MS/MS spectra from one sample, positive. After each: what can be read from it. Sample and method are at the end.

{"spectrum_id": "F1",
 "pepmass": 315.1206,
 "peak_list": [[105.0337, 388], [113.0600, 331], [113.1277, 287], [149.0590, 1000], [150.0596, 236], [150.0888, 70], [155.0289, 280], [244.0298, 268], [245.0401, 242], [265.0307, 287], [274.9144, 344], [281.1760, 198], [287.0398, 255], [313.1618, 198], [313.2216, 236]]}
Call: Tentative composition C18H19O5+. This scan alone may not settle the call. Much of the strong signal is not assigned to this ion. Observed at 1.1 min.

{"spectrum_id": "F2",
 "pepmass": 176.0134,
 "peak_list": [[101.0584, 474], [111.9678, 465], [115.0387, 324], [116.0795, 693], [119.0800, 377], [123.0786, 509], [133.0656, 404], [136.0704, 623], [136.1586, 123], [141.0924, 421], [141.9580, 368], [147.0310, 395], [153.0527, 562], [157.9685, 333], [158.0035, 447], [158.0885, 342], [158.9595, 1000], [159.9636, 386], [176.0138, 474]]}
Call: Precursor loses H2O to 158.0035. Low-mass fragments fit 115.0387 C5H7O3+. No confident formula. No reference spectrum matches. Observed at 1.2 min.

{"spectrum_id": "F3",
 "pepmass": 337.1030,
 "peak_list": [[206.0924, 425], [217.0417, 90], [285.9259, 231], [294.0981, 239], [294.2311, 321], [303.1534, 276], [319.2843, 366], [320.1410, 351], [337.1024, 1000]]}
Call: Tentative composition C18H18NaO5+. This ion alone may not settle the call. Much of the strong signal is not assigned to this ion. Observed at 1.5 min.

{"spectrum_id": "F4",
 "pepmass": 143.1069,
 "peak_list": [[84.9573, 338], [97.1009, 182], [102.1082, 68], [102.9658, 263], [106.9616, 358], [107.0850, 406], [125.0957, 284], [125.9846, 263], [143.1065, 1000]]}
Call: C8H15O2+; most likely C8H14O2 as [M+H]+. No structure assigned. Observed at 1.6 min.

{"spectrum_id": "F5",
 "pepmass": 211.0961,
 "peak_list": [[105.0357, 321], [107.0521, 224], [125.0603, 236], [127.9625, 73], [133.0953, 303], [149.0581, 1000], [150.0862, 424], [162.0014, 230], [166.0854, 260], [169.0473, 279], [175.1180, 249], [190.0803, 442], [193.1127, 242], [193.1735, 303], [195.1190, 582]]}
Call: The ion is C11H15O4+. This scan alone may not settle the call. Much of the strong signal is not assigned to this ion. Observed at 1.6 min.

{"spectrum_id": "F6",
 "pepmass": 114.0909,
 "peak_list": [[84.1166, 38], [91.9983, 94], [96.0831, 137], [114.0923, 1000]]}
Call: Tentative composition C6H12NO+. Observed at 2.0 min.

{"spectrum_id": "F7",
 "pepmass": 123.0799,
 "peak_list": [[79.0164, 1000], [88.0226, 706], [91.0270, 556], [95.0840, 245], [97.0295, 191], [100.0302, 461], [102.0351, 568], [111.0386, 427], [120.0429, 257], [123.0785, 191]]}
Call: Precursor loses CO to 95.0840. No confident formula. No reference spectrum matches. Observed at 2.2 min.

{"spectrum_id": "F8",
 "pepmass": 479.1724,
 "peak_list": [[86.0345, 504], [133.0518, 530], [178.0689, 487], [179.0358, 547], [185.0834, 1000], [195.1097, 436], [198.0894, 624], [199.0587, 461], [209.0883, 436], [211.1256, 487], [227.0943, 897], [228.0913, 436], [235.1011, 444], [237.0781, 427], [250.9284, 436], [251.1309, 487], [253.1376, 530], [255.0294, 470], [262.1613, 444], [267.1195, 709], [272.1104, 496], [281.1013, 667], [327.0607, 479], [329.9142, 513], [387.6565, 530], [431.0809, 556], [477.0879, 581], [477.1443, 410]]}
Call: Tentative composition C20H31O13+. This scan alone may not settle the call. Much of the strong signal is not assigned to this ion. Observed at 2.3 min.

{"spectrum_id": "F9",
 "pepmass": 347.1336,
 "peak_list": [[95.0821, 52], [139.0829, 49], [153.0589, 113], [154.0634, 114, "C8H10O3+•"], [155.0710, 59, "C8H11O3+"], [156.0777, 118], [160.1013, 64], [162.0192, 68], [163.0711, 62], [168.0641, 59], [170.0596, 52], [172.1320, 88], [174.0989, 63], [185.0814, 1000, "C9H13O4+"], [186.0876, 75], [215.0607, 54], [228.1154, 61], [233.0813, 61, "C13H13O4+"], [253.0649, 72], [253.1092, 52], [253.1440, 58], [278.9702, 62], [281.0693, 57], [302.1713, 63], [305.2408, 61], [311.1211, 59], [313.2180, 57], [330.1816, 50]]}
Call: C15H23O9+; most likely C15H22O9 as [M+H]+. No structure assigned. Estimated probability 0.78. Observed at 2.3 min.

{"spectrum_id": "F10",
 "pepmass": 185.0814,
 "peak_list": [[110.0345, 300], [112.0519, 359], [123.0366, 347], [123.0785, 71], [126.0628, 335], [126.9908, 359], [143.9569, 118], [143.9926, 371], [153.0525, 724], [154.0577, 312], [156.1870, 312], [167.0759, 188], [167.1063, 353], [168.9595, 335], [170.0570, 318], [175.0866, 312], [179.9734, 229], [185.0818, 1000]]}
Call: The ion is C9H13O4+. This scan alone may not settle the call. Much of the strong signal is not assigned to this ion. Observed at 2.3 min.

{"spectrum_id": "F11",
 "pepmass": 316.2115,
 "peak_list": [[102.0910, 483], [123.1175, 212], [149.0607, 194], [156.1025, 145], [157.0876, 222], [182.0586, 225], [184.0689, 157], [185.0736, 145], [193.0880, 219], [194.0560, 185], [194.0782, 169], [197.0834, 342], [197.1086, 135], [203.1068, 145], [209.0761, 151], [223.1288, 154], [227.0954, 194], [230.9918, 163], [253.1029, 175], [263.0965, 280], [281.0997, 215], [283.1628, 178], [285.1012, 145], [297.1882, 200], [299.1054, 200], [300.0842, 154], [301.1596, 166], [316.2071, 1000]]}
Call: Low-mass fragments fit 156.1025 C8H14NO2+, 123.1175 C9H15+. No confident formula. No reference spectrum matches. Observed at 2.3 min.

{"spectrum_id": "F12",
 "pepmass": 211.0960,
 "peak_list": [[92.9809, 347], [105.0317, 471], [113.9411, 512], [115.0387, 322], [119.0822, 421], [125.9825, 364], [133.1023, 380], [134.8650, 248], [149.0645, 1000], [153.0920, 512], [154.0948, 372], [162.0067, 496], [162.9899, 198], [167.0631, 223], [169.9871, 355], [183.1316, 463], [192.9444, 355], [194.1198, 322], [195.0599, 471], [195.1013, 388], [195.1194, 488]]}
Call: The ion is C11H15O4+. This scan alone may not settle the call. Much of the strong signal is not assigned to this ion. Observed at 2.3 min.

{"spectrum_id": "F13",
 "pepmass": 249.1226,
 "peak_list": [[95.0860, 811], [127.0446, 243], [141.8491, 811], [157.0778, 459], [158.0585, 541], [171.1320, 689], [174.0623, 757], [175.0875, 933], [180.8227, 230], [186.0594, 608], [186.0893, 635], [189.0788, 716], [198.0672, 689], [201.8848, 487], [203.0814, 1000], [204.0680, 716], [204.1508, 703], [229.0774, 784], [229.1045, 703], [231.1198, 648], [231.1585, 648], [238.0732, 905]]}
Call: Precursor loses C2H6O to 203.0814, C3H9NO2 to 158.0585. Low-mass fragments fit 95.0860 C7H11+. No confident formula. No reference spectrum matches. Observed at 2.4 min.

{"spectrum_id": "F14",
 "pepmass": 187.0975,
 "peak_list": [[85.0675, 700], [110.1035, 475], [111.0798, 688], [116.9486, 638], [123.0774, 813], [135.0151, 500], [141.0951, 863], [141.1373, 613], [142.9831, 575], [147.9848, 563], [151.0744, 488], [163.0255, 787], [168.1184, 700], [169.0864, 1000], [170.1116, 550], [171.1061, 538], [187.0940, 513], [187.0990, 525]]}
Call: The ion is C9H15O4+. This scan alone may not settle the call. Much of the strong signal is not assigned to this ion. Observed at 2.5 min.

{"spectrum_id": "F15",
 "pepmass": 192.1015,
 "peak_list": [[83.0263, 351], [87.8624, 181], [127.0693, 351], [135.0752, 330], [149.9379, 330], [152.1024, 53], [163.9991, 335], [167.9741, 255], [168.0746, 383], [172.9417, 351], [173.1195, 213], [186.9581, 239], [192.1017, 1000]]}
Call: Tentative composition C11H14NO2+. This scan alone may not settle the call. Much of the strong signal is not assigned to this ion. Observed at 2.5 min.

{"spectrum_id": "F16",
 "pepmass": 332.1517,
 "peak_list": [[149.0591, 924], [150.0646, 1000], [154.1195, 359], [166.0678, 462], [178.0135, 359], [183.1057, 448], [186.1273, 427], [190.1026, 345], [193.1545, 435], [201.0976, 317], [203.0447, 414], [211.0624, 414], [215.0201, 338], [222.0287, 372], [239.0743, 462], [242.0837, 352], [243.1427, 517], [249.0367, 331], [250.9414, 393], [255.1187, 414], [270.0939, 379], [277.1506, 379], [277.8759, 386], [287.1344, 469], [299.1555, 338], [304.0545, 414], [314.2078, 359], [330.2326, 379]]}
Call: Tentative composition C18H22NO5+. This scan alone may not settle the call. Much of the strong signal is not assigned to this ion. Observed at 2.5 min.

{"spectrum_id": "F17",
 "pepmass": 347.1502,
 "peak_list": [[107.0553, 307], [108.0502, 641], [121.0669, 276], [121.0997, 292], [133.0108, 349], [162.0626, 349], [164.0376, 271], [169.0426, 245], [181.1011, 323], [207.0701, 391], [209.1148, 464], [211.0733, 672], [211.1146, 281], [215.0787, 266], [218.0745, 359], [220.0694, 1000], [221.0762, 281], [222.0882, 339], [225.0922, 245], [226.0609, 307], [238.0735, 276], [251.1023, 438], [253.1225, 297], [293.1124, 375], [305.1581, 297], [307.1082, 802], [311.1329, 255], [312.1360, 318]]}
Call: Tentative composition C19H23O6+. This scan alone may not settle the call. Much of the strong signal is not assigned to this ion. Observed at 2.6 min.

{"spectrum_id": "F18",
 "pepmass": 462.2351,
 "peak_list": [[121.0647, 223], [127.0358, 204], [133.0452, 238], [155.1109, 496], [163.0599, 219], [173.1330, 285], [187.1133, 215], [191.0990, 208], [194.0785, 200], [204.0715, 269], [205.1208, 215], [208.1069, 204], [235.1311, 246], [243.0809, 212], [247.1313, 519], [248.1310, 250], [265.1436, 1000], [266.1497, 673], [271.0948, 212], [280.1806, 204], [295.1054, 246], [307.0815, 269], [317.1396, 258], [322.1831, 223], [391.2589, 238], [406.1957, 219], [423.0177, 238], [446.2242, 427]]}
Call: Low-mass fragments fit 173.1330 C13H17+. No confident formula. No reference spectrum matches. Observed at 2.6 min.

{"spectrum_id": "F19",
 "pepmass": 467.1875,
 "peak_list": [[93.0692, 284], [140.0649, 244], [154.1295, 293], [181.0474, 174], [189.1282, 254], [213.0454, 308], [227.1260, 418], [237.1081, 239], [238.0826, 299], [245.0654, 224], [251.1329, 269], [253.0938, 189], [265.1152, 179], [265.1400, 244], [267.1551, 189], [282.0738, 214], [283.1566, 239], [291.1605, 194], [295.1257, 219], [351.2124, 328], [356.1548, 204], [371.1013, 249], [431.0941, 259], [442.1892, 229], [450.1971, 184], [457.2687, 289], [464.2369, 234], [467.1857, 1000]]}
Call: The ion is C21H32NaO10+. This ion alone may not settle the call. Observed at 2.6 min.

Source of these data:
Source given for the study: Homo sapiens
Instrument: maXis
Preparation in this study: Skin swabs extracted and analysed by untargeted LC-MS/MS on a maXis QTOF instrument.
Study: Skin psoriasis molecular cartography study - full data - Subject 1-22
Keywords: Skin, Psoriasis
